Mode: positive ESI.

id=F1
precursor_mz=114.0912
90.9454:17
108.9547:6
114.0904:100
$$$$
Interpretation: Best ion formula, uncertain: C6H12NO+. A better scan would help confirm this. Retention 1.8 min.

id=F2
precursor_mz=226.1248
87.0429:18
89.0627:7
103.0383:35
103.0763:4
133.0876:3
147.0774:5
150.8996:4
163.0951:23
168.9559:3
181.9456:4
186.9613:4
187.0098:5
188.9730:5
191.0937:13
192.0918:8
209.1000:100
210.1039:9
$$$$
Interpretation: Not annotated. Retention 1.2 min.

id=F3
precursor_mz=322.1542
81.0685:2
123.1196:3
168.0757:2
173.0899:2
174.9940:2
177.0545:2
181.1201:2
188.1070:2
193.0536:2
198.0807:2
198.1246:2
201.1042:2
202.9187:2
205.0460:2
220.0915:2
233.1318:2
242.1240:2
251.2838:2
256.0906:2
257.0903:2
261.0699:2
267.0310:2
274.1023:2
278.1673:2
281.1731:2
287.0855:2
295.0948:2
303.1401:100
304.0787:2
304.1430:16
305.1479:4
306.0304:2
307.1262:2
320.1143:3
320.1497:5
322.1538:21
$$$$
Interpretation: Best ion formula, uncertain: C19H20N3O2+. A better scan would help confirm this. Retention 2.2 min.

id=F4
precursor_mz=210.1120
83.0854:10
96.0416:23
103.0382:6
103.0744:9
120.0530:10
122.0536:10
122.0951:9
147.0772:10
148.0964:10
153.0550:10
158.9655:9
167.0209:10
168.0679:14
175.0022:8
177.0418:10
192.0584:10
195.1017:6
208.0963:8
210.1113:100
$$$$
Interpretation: Composition C11H16NO3+; not identified further. A better scan would help confirm this. Retention 2.2 min.

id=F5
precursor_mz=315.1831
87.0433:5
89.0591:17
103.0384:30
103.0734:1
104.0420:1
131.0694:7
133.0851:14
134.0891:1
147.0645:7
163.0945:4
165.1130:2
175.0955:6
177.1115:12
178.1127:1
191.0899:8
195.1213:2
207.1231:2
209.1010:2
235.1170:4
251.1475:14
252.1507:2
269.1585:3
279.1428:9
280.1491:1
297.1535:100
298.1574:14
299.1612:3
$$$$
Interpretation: Likely magnesium adduct ion: MgC15H31O3S+. Retention 2.3 min.

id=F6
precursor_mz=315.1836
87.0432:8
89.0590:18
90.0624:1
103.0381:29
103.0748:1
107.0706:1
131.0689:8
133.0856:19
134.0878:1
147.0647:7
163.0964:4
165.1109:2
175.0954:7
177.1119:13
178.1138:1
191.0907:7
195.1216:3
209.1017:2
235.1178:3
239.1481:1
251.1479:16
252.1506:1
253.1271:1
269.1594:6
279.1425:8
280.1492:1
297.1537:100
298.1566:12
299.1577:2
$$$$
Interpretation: Likely magnesium adduct ion: MgC15H31O3S+. Retention 2.3 min.

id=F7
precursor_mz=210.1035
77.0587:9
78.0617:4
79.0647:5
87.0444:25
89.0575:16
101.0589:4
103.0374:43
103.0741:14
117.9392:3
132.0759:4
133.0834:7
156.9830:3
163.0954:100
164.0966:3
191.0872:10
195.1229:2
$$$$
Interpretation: Not annotated. Retention 1.2 min.

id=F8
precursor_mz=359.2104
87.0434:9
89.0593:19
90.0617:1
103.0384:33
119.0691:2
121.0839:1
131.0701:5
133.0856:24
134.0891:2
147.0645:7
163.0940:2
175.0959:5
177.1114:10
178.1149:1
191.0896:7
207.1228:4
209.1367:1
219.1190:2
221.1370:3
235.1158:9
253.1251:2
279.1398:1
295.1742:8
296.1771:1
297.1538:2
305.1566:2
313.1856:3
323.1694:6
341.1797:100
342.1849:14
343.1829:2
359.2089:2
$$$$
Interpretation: Likely magnesium adduct ion: MgC17H35O4S+. Retention 2.5 min.

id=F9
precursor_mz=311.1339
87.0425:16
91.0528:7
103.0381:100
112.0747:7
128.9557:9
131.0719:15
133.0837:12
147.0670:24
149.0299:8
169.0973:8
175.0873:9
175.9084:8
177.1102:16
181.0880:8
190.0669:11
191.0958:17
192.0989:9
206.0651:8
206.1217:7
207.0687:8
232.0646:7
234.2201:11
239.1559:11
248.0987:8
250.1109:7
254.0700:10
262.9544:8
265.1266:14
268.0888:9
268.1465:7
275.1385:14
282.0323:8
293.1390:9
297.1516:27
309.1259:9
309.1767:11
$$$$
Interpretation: Best ion formula, uncertain: C12H23O9+. Retention 2.4 min.

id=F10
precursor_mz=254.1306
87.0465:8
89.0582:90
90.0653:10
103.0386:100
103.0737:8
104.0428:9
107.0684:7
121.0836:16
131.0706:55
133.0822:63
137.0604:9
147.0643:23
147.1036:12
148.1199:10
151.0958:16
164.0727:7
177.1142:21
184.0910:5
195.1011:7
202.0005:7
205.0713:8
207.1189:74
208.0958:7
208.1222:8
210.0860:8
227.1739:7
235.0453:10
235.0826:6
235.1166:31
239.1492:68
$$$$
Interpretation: Unknown. Retention 2.0 min.

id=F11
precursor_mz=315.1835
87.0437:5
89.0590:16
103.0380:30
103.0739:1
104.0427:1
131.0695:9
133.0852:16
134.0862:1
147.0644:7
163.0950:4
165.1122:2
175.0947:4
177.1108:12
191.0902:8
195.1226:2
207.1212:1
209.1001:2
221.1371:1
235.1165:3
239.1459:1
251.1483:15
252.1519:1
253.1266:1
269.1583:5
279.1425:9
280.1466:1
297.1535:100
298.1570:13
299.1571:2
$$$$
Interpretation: Likely magnesium adduct ion: MgC15H31O3S+. Retention 2.3 min.

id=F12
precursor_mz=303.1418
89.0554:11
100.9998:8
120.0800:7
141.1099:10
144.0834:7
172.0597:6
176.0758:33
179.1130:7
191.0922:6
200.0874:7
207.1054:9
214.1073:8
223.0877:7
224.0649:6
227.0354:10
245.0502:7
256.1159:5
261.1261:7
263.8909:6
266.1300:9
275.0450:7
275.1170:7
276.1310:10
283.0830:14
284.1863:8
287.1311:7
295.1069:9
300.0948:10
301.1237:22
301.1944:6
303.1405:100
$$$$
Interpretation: Losses from the precursor: HCN to 276.1310. Small ions: 120.0800 C8H10N+. Possible markers: 120.0800 (phenylalanine immonium). Retention 2.2 min.

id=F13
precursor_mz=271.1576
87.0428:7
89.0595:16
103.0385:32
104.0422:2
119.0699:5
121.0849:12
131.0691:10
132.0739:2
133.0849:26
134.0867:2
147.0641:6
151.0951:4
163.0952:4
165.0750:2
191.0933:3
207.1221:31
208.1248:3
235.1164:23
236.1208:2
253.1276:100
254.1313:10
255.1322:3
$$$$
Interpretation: Small ions: 121.0849 C5H13O3+. Retention 2.1 min.

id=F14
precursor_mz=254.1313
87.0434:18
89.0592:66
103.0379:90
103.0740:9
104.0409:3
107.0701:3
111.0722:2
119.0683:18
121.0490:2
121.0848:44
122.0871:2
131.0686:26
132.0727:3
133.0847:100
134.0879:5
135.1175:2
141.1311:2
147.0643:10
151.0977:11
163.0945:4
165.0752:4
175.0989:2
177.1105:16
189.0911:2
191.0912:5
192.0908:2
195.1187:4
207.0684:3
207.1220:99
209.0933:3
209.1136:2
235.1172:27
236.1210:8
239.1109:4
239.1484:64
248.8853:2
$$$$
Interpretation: Not annotated. Retention 2.1 min.

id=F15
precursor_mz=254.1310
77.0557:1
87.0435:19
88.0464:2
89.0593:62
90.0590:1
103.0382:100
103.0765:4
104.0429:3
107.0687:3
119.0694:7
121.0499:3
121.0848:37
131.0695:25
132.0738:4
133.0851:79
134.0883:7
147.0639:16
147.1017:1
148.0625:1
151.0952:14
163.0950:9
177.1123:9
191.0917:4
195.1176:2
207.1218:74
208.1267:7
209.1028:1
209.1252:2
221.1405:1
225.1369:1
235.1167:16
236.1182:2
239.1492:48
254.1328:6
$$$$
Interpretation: Unknown. Retention 2.1 min.

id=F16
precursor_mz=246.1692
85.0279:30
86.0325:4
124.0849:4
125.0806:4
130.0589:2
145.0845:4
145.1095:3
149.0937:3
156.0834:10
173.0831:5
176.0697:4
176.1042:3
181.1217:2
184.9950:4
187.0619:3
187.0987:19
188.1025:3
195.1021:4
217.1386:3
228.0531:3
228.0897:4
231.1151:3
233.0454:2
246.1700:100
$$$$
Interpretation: Composition C12H24NO4+; not identified further. Retention 2.2 min.

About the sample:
Sample origin: Homo sapiens
Instrument: maXis impact HD
Material: stool (fecal swab)
Extract: 90% ethanol-water
Method: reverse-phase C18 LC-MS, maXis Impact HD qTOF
Study: American Gut Phase 1 - Metabolomics
